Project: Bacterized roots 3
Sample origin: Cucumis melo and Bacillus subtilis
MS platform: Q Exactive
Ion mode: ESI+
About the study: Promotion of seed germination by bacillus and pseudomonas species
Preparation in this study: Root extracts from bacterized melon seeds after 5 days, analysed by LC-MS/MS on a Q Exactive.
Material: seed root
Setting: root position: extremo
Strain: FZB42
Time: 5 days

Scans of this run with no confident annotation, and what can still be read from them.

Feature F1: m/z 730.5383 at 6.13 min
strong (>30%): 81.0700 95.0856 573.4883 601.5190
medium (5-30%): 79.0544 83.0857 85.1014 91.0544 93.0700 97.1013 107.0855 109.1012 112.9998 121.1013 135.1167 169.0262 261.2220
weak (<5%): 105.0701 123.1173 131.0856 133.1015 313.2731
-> Ion C40H77NO8P+, likely [M+NH4]+ of C40H73O8P; structure open. Class: Glycerophospholipids. Confidence 0.95.
Ranked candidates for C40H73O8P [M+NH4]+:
  CCC=CCC=CCC=CCCCCCCCCCC(=O)OC(COC(=O)CCCCCCCCCCCCCCC)COP(=O)(O)OC 10%
  CCC=CCC=CCC=CCCCCCCCC(=O)OC(COC(=O)CCCCCCCCCCCCCCC)COP(=O)(O)OCCC (in silico) 5%
  CCC=CCC=CCC=CCCCCCCCC(=O)OC(COC(=O)CCCCCCCCCCCCCCCCC)COP(=O)(O)OC 4%
  not listed 81%
Assigned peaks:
  601.5190 = C39H69O4+
  573.4883 = C37H65O4+
  313.2731 = C19H37O3+
  261.2220 = C18H29O+
  169.0262 = C4H10O5P+
  135.1167 = C10H15+
  121.1013 = C9H13+
  112.9998 = CH6O4P+
  109.1012 = C8H13+
  107.0855 = C8H11+
  105.0701 = C8H9+
  97.1013 = C7H13+
  95.0856 = C7H11+
  93.0700 = C7H9+
  91.0544 = C7H7+
  85.1014 = C6H13+
  83.0857 = C6H11+
  81.0700 = C6H9+
  79.0544 = C6H7+

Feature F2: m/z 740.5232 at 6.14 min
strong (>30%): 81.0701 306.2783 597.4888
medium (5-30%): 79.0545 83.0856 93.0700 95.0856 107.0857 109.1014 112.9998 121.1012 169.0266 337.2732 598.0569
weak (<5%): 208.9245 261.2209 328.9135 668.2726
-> [M+H]+ of C41H74NO8P; a weak lead is LNAPE 18:2/N-18:2, CCCCCC=CCC=CCCCCCCCC(=O)NCCOP(=O)(O)OCC(O)COC(=O)CCCCCCCC=CCC=CCCCCC or something close to it. Class: Glycerophospholipids. Confidence 0.55.
Ranked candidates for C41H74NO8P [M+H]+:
  LNAPE 18:2/N-18:2, CCCCCC=CCC=CCCCCCCCC(=O)NCCOP(=O)(O)OCC(O)COC(=O)CCCCCCCC=CCC=CCCCCC 55%
  not listed 45%
Assigned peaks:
  597.4888 = C39H65O4+
  337.2732 = C21H37O3+
  306.2783 = C20H36NO+
  261.2209 = C18H29O+
  169.0266 = C4H10O5P+
  121.1012 = C9H13+
  112.9998 = CH6O4P+
  109.1014 = C8H13+
  107.0857 = C8H11+
  95.0856 = C7H11+
  93.0700 = C7H9+
  83.0856 = C6H11+
  81.0701 = C6H9+
  79.0545 = C6H7+

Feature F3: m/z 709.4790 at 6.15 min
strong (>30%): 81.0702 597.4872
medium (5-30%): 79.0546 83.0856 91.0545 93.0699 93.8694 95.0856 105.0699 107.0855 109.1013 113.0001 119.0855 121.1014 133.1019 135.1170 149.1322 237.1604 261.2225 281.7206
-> [M+H]+ of C40H69O8P; a weak lead is CCC=CCC=CCC=CCCCCCCCC(=O)OC(COC(=O)CCCCCCCC=CCC=CCCCCC)COP(=O)(O)OC or something close to it. Class: Glycerophospholipids. Confidence 0.55.
Ranked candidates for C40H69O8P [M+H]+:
  CCC=CCC=CCC=CCCCCCCCC(=O)OC(COC(=O)CCCCCCCC=CCC=CCCCCC)COP(=O)(O)OC 55%
  not listed 45%
Assigned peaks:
  597.4872 = C39H65O4+
  261.2225 = C18H29O+
  237.1604 = C11H26O3P+
  149.1322 = C11H17+
  135.1170 = C10H15+
  133.1019 = C10H13+
  121.1014 = C9H13+
  119.0855 = C9H11+
  113.0001 = CH6O4P+
  109.1013 = C8H13+
  107.0855 = C8H11+
  105.0699 = C8H9+
  95.0856 = C7H11+
  93.0699 = C7H9+
  91.0545 = C7H7+
  83.0856 = C6H11+
  81.0702 = C6H9+
  79.0546 = C6H7+

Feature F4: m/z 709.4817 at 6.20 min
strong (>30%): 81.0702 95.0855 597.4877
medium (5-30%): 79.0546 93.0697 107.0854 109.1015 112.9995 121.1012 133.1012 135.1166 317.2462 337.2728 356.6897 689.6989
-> Ion C40H70O8P+, likely [M+H]+ of C40H69O8P; structure open. Confidence 0.84.
Ranked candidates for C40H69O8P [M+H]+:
  CCC=CCC=CCC=CCCCCCCCC(=O)OC(COC(=O)CCCCCCCC=CCC=CCCCCC)COP(=O)(O)OC 19%
  not listed 81%
Assigned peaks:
  597.4877 = C39H65O4+
  337.2728 = C21H37O3+
  317.2462 = C21H33O2+
  135.1166 = C10H15+
  133.1012 = C10H13+
  121.1012 = C9H13+
  112.9995 = CH6O4P+
  109.1015 = C8H13+
  107.0854 = C8H11+
  95.0855 = C7H11+
  93.0697 = C7H9+
  81.0702 = C6H9+
  79.0546 = C6H7+

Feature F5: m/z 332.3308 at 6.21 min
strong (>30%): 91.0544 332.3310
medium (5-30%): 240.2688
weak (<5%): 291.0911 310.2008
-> [M]+ of C23H42N; a weak lead is Benzyl-dimethyl-tetradecylammonium, CCCCCCCCCCCCCC[N+](C)(C)Cc1ccccc1 or something close to it. Class: Benzene and substituted derivatives. Confidence 0.63.
Ranked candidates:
  Benzyl-dimethyl-tetradecylammonium, CCCCCCCCCCCCCC[N+](C)(C)Cc1ccccc1 as [M]+ 63%
  Piptamine(antibiotic), CCCCCCCCCCCCCCCN(C)Cc1ccccc1 as [M+H]+ 5%
  N-benzylhexadecan-1-amine, CCCCCCCCCCCCCCCCNCc1ccccc1 as [M+H]+ 4%
  not listed 28%
Assigned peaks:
  332.3310 = C23H42N+ (precursor)
  240.2688 = C16H34N+ loss of C7H8
  91.0544 = C7H7+

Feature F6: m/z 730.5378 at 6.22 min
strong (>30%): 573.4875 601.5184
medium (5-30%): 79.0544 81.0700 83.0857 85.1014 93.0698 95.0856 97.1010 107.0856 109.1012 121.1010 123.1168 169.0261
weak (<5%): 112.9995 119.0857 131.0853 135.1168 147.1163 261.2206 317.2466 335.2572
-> Ion C40H77NO8P+, likely [M+NH4]+ of C40H73O8P; structure open. Class: Glycerophospholipids. Confidence 0.95.
Ranked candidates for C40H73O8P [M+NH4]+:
  CCC=CCC=CCC=CCCCCCCCCCC(=O)OC(COC(=O)CCCCCCCCCCCCCCC)COP(=O)(O)OC 10%
  CCC=CCC=CCC=CCCCCCCCC(=O)OC(COC(=O)CCCCCCCCCCCCCCC)COP(=O)(O)OCCC (in silico) 5%
  CCC=CCC=CCC=CCCCCCCCC(=O)OC(COC(=O)CCCCCCCCCCCCCCCCC)COP(=O)(O)OC 4%
  not listed 81%
Assigned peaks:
  601.5184 = C39H69O4+
  573.4875 = C37H65O4+
  169.0261 = C4H10O5P+
  123.1168 = C9H15+
  121.1010 = C9H13+
  109.1012 = C8H13+
  107.0856 = C8H11+
  97.1010 = C7H13+
  95.0856 = C7H11+
  93.0698 = C7H9+
  85.1014 = C6H13+
  83.0857 = C6H11+
  81.0700 = C6H9+
  79.0544 = C6H7+

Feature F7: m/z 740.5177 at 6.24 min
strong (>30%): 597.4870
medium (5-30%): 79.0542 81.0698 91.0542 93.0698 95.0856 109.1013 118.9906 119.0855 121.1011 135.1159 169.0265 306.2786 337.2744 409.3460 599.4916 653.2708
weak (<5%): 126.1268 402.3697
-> Fragments with one fitting formula: 121.1011 C9H13+, 119.0855 C9H11+, 109.1013 C8H13+, 95.0856 C7H11+, 93.0698 C7H9+, 91.0542 C7H7+, 81.0698 C6H9+, 79.0542 C6H7+.

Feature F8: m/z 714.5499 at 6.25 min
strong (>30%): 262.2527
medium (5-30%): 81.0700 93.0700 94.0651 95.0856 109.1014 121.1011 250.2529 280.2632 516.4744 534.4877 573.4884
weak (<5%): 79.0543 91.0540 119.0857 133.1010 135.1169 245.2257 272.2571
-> Tentatively the lipid HexCer 34:2;O3 (C40H75NO9, [M+H]+). Confidence 0.63.
Assigned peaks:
  573.4884 = C37H65O4+
  534.4877 = C34H64NO3+
  280.2632 = C18H34NO+
  262.2527 = C18H32N+
  250.2529 = C17H32N+
  121.1011 = C9H13+
  109.1014 = C8H13+
  95.0856 = C7H11+
  94.0651 = C6H8N+
  93.0700 = C7H9+
  91.0540 = C7H7+
  81.0700 = C6H9+

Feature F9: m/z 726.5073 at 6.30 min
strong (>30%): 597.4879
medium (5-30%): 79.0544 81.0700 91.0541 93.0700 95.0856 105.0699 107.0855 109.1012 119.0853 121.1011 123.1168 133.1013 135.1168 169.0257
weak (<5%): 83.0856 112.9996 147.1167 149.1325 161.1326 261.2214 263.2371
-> [M+NH4]+ of C40H69O8P; a weak lead is CCC=CCC=CCC=CCCCCCCCC(=O)OC(COC(=O)CCCCCCCC=CCC=CCCCCC)COP(=O)(O)OC or something close to it. Class: Glycerophospholipids. Confidence 0.66.
Ranked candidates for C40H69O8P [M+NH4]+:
  CCC=CCC=CCC=CCCCCCCCC(=O)OC(COC(=O)CCCCCCCC=CCC=CCCCCC)COP(=O)(O)OC 66%
  CCC=CCC=CCC=CCCCCCCCCCC(=O)OC(COC(=O)CCCCCCCC=CCC=CCCC)COP(=O)(O)OC 4%
  not listed 30%
Assigned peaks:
  263.2371 = C18H31O+
  169.0257 = C4H10O5P+
  135.1168 = C10H15+
  133.1013 = C10H13+
  123.1168 = C9H15+
  121.1011 = C9H13+
  119.0853 = C9H11+
  109.1012 = C8H13+
  107.0855 = C8H11+
  105.0699 = C8H9+
  95.0856 = C7H11+
  93.0700 = C7H9+
  91.0541 = C7H7+
  83.0856 = C6H11+
  81.0700 = C6H9+
  79.0544 = C6H7+

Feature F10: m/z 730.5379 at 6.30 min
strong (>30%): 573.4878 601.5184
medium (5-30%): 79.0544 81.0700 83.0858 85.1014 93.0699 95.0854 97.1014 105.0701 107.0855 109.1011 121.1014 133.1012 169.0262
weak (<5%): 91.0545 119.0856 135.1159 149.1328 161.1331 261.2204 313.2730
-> Ion C40H77NO8P+, likely [M+NH4]+ of C40H73O8P; structure open. Class: Glycerophospholipids. Confidence 0.95.
Ranked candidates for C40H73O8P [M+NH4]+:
  CCC=CCC=CCC=CCCCCCCCCCC(=O)OC(COC(=O)CCCCCCCCCCCCCCC)COP(=O)(O)OC 10%
  CCC=CCC=CCC=CCCCCCCCC(=O)OC(COC(=O)CCCCCCCCCCCCCCC)COP(=O)(O)OCCC (in silico) 5%
  CCC=CCC=CCC=CCCCCCCCC(=O)OC(COC(=O)CCCCCCCCCCCCCCCCC)COP(=O)(O)OC 4%
  not listed 81%
Assigned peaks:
  601.5184 = C39H69O4+
  573.4878 = C37H65O4+
  169.0262 = C4H10O5P+
  149.1328 = C11H17+
  135.1159 = C10H15+
  133.1012 = C10H13+
  121.1014 = C9H13+
  109.1011 = C8H13+
  107.0855 = C8H11+
  105.0701 = C8H9+
  97.1014 = C7H13+
  95.0854 = C7H11+
  93.0699 = C7H9+
  91.0545 = C7H7+
  85.1014 = C6H13+
  83.0858 = C6H11+
  81.0700 = C6H9+
  79.0544 = C6H7+

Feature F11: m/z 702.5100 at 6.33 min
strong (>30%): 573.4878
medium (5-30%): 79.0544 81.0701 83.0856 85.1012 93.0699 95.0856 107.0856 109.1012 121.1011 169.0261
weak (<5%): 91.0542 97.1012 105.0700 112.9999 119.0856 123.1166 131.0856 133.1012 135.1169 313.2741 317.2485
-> [M+NH4]+ of C38H69O8P; a weak lead is CCC=CCC=CCC=CCCCCCCCC(=O)OC(COC(=O)CCCCCCCCCCCCCCC)COP(=O)(O)OC or something close to it. Class: Glycerophospholipids. Confidence 0.62.
Ranked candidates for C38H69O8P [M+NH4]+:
  CCC=CCC=CCC=CCCCCCCCC(=O)OC(COC(=O)CCCCCCCCCCCCCCC)COP(=O)(O)OC 62%
  CCC=CCC=CCC=CCCCCCCCC(=O)OCC(COP(=O)(O)OC)OC(=O)CCCCCCCCCCCCCCC (in silico) 4%
  not listed 34%
Assigned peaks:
  573.4878 = C37H65O4+
  169.0261 = C4H10O5P+
  135.1169 = C10H15+
  121.1011 = C9H13+
  109.1012 = C8H13+
  107.0856 = C8H11+
  95.0856 = C7H11+
  93.0699 = C7H9+
  85.1012 = C6H13+
  83.0856 = C6H11+
  81.0701 = C6H9+
  79.0544 = C6H7+

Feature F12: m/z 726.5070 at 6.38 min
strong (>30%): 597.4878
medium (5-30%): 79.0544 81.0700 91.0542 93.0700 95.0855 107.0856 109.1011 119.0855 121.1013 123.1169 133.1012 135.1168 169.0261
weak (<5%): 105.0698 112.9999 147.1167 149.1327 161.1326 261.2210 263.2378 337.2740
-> [M+NH4]+ of C40H69O8P; a weak lead is CCC=CCC=CCC=CCCCCCCCC(=O)OC(COC(=O)CCCCCCCC=CCC=CCCCCC)COP(=O)(O)OC or something close to it. Class: Glycerophospholipids. Confidence 0.66.
Ranked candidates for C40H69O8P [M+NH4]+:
  CCC=CCC=CCC=CCCCCCCCC(=O)OC(COC(=O)CCCCCCCC=CCC=CCCCCC)COP(=O)(O)OC 66%
  CCC=CCC=CCC=CCCCCCCCCCC(=O)OC(COC(=O)CCCCCCCC=CCC=CCCC)COP(=O)(O)OC 4%
  not listed 30%
Assigned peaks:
  261.2210 = C18H29O+
  169.0261 = C4H10O5P+
  147.1167 = C11H15+
  135.1168 = C10H15+
  133.1012 = C10H13+
  123.1169 = C9H15+
  121.1013 = C9H13+
  119.0855 = C9H11+
  109.1011 = C8H13+
  107.0856 = C8H11+
  105.0698 = C8H9+
  95.0855 = C7H11+
  93.0700 = C7H9+
  91.0542 = C7H7+
  81.0700 = C6H9+
  79.0544 = C6H7+

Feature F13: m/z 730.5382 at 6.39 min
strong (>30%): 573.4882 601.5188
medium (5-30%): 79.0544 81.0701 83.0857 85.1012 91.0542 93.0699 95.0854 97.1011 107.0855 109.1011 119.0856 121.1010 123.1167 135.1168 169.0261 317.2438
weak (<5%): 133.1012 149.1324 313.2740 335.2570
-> Ion C40H77NO8P+, likely [M+NH4]+ of C40H73O8P; structure open. Class: Glycerophospholipids. Confidence 0.95.
Ranked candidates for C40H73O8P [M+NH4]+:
  CCC=CCC=CCC=CCCCCCCCCCC(=O)OC(COC(=O)CCCCCCCCCCCCCCC)COP(=O)(O)OC 10%
  CCC=CCC=CCC=CCCCCCCCC(=O)OC(COC(=O)CCCCCCCCCCCCCCC)COP(=O)(O)OCCC (in silico) 5%
  CCC=CCC=CCC=CCCCCCCCC(=O)OC(COC(=O)CCCCCCCCCCCCCCCCC)COP(=O)(O)OC 4%
  not listed 81%
Assigned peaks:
  601.5188 = C39H69O4+
  573.4882 = C37H65O4+
  169.0261 = C4H10O5P+
  135.1168 = C10H15+
  123.1167 = C9H15+
  121.1010 = C9H13+
  119.0856 = C9H11+
  109.1011 = C8H13+
  107.0855 = C8H11+
  97.1011 = C7H13+
  95.0854 = C7H11+
  93.0699 = C7H9+
  91.0542 = C7H7+
  85.1012 = C6H13+
  83.0857 = C6H11+
  81.0701 = C6H9+
  79.0544 = C6H7+

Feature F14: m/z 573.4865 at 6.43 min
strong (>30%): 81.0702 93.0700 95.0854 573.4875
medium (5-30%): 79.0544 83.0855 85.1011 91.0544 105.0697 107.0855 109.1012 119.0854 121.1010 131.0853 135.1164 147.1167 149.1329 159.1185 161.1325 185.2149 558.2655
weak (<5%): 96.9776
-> Formula candidates: C37H65O4+ (score 0.48, explains 90%); C32H65N2O6+ (score 0.10, explains 90%). Fragments with one fitting formula: 161.1325 C12H17+, 149.1329 C11H17+, 147.1167 C11H15+, 135.1164 C10H15+, 131.0853 C10H11+, 121.1010 C9H13+, 119.0854 C9H11+, 109.1012 C8H13+, 107.0855 C8H11+, 105.0697 C8H9+, 95.0854 C7H11+, 93.0700 C7H9+, 91.0544 C7H7+, 85.1011 C6H13+, 83.0855 C6H11+, 81.0702 C6H9+, 79.0544 C6H7+. Often a marker: 91.0544 (benzyl or tropylium); isomers are possible.

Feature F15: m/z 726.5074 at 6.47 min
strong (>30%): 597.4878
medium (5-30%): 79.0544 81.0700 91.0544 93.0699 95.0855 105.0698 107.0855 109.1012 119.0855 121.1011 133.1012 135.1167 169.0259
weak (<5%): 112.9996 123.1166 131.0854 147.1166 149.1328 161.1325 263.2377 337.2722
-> [M+NH4]+ of C40H69O8P; a weak lead is CCC=CCC=CCC=CCCCCCCCC(=O)OC(COC(=O)CCCCCCCC=CCC=CCCCCC)COP(=O)(O)OC or something close to it. Class: Glycerophospholipids. Confidence 0.66.
Ranked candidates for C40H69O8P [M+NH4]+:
  CCC=CCC=CCC=CCCCCCCCC(=O)OC(COC(=O)CCCCCCCC=CCC=CCCCCC)COP(=O)(O)OC 66%
  CCC=CCC=CCC=CCCCCCCCCCC(=O)OC(COC(=O)CCCCCCCC=CCC=CCCC)COP(=O)(O)OC 4%
  not listed 30%
Assigned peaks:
  169.0259 = C4H10O5P+
  147.1166 = C11H15+
  135.1167 = C10H15+
  133.1012 = C10H13+
  131.0854 = C10H11+
  123.1166 = C9H15+
  121.1011 = C9H13+
  119.0855 = C9H11+
  109.1012 = C8H13+
  107.0855 = C8H11+
  105.0698 = C8H9+
  95.0855 = C7H11+
  93.0699 = C7H9+
  91.0544 = C7H7+
  81.0700 = C6H9+
  79.0544 = C6H7+
